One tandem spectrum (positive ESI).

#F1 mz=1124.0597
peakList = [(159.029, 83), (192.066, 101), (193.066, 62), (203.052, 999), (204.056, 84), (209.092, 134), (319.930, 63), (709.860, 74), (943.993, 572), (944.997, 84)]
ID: Precursor loses C6H12O6 to 943.993. No confident formula. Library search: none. Eluted at 46 s.

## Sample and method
Organism: Homo sapiens
Acquired on: maXis 4G
Preparation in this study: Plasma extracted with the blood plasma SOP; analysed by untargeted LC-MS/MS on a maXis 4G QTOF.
Material: blood plasma
Clinical group: liver cirrhosis
Title: Nobel twin study blood plasma
Tags: blood, serum, twins, NAFLD, Cirrhosis
